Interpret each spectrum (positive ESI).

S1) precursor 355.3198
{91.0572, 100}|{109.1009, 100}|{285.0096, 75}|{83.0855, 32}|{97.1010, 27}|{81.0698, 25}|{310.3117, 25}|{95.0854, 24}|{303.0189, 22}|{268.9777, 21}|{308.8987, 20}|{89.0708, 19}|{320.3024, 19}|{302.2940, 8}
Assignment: Tentative composition C22H43O3+. It comes off at 6.4 min.

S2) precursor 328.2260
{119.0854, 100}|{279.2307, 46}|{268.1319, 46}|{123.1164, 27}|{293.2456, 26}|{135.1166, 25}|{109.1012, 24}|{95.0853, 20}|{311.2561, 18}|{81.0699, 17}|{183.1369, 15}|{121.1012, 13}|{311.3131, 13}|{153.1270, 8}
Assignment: Tentative composition C21H30NO2+. It comes off at 5.6 min.
Peak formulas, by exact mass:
- m/z 81.0699 C6H9+
- m/z 95.0853 C7H11+
- m/z 109.1012 C8H13+
- m/z 119.0854 C9H11+
- m/z 121.1012 C9H13+
- m/z 123.1164 C9H15+
- m/z 135.1166 C10H15+ (C11H15NO2 lost)
- m/z 153.1270 C10H17O+ (C11H13NO lost)
- m/z 183.1369 C11H19O2+ (C10H11N lost)

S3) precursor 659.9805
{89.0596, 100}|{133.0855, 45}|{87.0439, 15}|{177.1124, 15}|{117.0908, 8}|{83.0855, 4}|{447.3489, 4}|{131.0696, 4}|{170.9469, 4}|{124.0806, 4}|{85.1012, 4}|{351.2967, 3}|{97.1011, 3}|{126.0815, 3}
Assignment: Fragments with one fitting formula: 89.0596 C4H9O2+, 87.0439 C4H7O2+. No formula scored well. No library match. It comes off at 7.1 min.

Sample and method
Organism or sample type: Homo sapiens
Instrument: Q Exactive
Study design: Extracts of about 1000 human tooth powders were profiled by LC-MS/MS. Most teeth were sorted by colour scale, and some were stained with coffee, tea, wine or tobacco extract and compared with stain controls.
Clinical group: no disease reported
Extract: methanol-water (1:1)
Method: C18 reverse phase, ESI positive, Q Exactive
Material: tooth powder
Data set: phase2 1000 teeth
